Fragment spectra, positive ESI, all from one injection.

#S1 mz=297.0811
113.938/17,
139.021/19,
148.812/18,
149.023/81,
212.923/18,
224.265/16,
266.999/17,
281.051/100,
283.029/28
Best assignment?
Reads as siloxane background ion. (p = 0.95). tR 2.2 min.

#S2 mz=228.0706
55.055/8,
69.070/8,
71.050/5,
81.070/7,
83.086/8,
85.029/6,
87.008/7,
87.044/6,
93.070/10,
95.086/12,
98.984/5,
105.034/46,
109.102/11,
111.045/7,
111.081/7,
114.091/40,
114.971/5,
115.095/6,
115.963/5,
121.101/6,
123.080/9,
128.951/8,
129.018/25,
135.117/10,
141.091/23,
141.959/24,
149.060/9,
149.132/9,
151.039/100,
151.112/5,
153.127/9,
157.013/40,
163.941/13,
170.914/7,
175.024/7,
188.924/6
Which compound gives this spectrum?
Ion formula C6H14NO8+; adduct and structure open. A better scan would help confirm this. Much of the strong signal is not assigned to this ion. tR 2.3 min.

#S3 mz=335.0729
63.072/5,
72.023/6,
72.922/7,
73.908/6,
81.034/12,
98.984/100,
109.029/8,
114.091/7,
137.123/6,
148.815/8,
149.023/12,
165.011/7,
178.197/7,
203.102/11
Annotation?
Tentative composition C9H20O11P+. (p = 0.67). tR 2.4 min.
Ranked candidates for C9H19O11P [M+H]+: O=P(O)(O)OCC(CO)OC1OC(CO)C(O)C(O)C1O (0.12); Glycerylphosphoinositol, O=P(O)(OCC(O)CO)OC1C(O)C(O)C(O)C(O)C1O (0.08); O=P(O)(O)OCC(O)COC1C(CO)OC(O)C(O)C1O (0.06); 1-galactosyl-glycerol 3-phosphate, O=P(O)(O)OCC(O)COC1OC(CO)C(O)C(O)C1O (0.05); none of these (0.69)
Fragment ions: 81.034: C5H5O+; 98.984: H4O4P+; 109.029: C6H5O2+; 149.023: C8H5O3+

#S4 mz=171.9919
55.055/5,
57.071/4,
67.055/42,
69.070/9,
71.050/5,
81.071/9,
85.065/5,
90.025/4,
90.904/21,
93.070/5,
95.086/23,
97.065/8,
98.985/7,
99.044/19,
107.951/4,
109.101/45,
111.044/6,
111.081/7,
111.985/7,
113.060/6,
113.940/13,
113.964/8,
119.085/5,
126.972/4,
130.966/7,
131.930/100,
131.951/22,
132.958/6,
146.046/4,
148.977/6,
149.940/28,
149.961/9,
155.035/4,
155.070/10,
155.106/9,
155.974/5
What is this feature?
Formula: undetermined. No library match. tR 2.8 min.

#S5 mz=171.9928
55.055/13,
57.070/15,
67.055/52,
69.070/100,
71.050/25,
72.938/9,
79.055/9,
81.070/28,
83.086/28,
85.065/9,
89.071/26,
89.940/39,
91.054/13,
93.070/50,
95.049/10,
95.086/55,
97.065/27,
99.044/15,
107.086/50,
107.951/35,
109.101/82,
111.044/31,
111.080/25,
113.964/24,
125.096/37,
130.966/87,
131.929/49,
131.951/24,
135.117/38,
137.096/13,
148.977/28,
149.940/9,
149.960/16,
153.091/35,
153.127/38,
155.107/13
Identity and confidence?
Formula: undetermined. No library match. tR 3.2 min.

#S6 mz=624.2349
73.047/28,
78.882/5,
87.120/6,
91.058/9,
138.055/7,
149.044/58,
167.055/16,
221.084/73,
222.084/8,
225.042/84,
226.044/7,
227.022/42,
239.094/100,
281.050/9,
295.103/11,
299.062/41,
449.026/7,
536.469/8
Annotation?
Reads as siloxane background ion. (p = 0.95). tR 4.2 min.

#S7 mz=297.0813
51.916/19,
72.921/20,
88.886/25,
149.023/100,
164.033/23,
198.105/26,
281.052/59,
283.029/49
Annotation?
Reads as siloxane background ion. (p = 0.95). tR 4.9 min.

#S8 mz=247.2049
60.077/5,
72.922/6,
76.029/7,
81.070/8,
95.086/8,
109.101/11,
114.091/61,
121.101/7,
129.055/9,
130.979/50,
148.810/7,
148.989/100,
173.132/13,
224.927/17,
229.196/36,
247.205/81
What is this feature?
Tentative composition C17H27O+. Much of the strong signal is not assigned to this ion. tR 4.9 min.

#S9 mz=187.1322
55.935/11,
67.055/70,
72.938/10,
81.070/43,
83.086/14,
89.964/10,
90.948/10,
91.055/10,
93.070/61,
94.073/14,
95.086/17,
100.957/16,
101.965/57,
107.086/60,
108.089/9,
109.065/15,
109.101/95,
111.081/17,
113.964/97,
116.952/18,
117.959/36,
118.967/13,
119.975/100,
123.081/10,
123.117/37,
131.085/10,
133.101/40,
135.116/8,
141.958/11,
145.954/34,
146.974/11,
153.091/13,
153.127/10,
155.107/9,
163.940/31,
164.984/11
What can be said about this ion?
C10H19O3+; most likely C10H18O3 as [M+H]+. No structure assigned. (p = 0.90). tR 5.6 min.
Fragment ions: 67.055: C5H7+; 81.070: C6H9+; 83.086: C6H11+; 91.055: C7H7+; 93.070: C7H9+; 95.086: C7H11+; 107.086: C8H11+; 109.065: C7H9O+; 109.101: C8H13+; 111.081: C7H11O+; 123.081: C8H11O+; 123.117: C9H15+; 133.101: C10H13+; 153.091: C9H13O2+; 155.107: C9H15O2+

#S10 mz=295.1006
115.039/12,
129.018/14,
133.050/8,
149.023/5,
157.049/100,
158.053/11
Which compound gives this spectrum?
Tentative composition C11H19O9+. (p = 0.57). tR 5.7 min.
Fragment ions: 115.039: C5H7O3+; 129.018: C5H5O4+; 133.050: C5H9O4+; 149.023: C8H5O3+; 157.049: C7H9O4+

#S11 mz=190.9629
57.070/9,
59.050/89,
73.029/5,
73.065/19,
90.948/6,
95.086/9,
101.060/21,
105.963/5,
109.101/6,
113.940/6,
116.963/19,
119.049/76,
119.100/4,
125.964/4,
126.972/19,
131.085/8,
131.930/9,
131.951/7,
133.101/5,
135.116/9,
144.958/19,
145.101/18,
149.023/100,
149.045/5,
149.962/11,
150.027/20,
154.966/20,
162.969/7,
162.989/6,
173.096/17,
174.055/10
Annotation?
Precursor loses CH2O2 to 144.958, C2H2O3 to 116.963. Formula: undetermined. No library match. tR 5.8 min.

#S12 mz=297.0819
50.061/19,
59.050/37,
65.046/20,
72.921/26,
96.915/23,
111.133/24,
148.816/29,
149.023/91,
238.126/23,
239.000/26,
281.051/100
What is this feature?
Reads as siloxane background ion. A better scan would help confirm this. (p = 0.93). tR 6.3 min.

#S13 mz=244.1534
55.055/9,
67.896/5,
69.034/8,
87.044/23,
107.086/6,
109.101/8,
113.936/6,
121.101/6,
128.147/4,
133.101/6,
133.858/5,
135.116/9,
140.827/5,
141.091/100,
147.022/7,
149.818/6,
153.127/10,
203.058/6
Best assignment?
Tentatively Butane-1,4-diyl bis(2-methylprop-2-enoate), C=C(C)C(=O)OCCCCOC(=O)C(=C)C or a related isomer (C12H18O4, [M+NH4]+). (p = 0.67). tR 7.3 min.
Ranked candidates for C12H18O4 [M+NH4]+: Butane-1,4-diyl bis(2-methylprop-2-enoate), C=C(C)C(=O)OCCCCOC(=O)C(=C)C (0.23); 1,3-Butyleneglycol dimethacrylate, C=C(C)C(=O)OCCC(C)OC(=O)C(=C)C (0.23); none of these (0.54)
Fragment ions: 55.055: C4H7+; 69.034: C4H5O+; 87.044: C4H7O2+; 107.086: C8H11+; 109.101: C8H13+; 121.101: C9H13+; 133.101: C10H13+; 135.116: C10H15+; 141.091: C8H13O2+; 153.127: C10H17O+

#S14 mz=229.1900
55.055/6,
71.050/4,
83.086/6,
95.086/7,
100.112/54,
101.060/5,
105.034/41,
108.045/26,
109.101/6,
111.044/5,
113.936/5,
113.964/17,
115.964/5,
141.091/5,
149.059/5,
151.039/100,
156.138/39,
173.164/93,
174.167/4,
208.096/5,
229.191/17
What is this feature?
Tentative composition C12H25N2O2+. The call may need more than this one scan. (p = 0.78). tR 7.3 min.
Ranked candidates for C12H24N2O2 [M+H]+: N-[6-(propanoylamino)hexyl]propanamide, CCC(=O)NCCCCCCNC(=O)CC (0.52); none of these (0.48)
Fragment ions: 55.055: C4H7+; 71.050: C4H7O+; 83.086: C6H11+; 95.086: C7H11+; 100.112: C6H14N+; 101.060: C5H9O2+; 105.034: C7H5O+; 108.045: C6H6NO+; 109.101: C8H13+; 111.044: C6H7O2+; 141.091: C8H13O2+; 156.138: C9H18NO+; 173.164: C9H21N2O+; 229.191: C12H25N2O2+ (precursor)

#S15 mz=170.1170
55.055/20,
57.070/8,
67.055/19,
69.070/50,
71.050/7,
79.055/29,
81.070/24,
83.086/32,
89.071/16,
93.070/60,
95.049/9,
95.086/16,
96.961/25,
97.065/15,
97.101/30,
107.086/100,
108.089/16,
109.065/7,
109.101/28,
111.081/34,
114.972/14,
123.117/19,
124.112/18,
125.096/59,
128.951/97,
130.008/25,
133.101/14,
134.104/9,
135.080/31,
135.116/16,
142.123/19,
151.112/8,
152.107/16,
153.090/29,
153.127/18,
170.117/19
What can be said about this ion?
C9H16NO2+; most likely C9H15NO2 as [M+H]+. No structure assigned. (p = 0.71). tR 7.5 min.
Fragment ions: 55.055: C4H7+; 57.070: C4H9+; 67.055: C5H7+; 69.070: C5H9+; 71.050: C4H7O+; 79.055: C6H7+; 81.070: C6H9+; 83.086: C6H11+; 93.070: C7H9+; 95.049: C6H7O+; 95.086: C7H11+; 97.065: C6H9O+; 97.101: C7H13+; 107.086: C8H11+; 109.065: C7H9O+; 109.101: C8H13+; 111.081: C7H11O+; 124.112: C8H14N+; 125.096: C8H13O+; 135.080: C9H11O+; 142.123: C8H16NO+; 152.107: C9H14NO+; 153.090: C9H13O2+; 170.117: C9H16NO2+ (precursor)

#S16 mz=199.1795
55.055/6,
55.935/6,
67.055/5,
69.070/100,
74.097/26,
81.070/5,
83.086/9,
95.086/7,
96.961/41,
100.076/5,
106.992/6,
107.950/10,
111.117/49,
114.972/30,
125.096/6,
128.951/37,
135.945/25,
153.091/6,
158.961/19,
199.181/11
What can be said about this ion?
Tentative composition C11H23N2O+. The call may need more than this one scan. (p = 0.82). tR 8.0 min.
Ranked candidates for C11H22N2O [M+H]+: 3-cyclohexyl-1,1-diethylurea, CCN(CC)C(=O)NC1CCCCC1 (0.22); none of these (0.78)
Fragment ions: 55.055: C4H7+; 67.055: C5H7+; 69.070: C5H9+; 74.097: C4H12N+; 81.070: C6H9+; 83.086: C6H11+; 95.086: C7H11+; 100.076: C5H10NO+; 111.117: C8H15+; 125.096: C8H13O+; 199.181: C11H23N2O+ (precursor)

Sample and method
The study covers: Bacteria, Fungi
Acquired on: Q Exactive Plus
Material: building material coupon swab
Setting: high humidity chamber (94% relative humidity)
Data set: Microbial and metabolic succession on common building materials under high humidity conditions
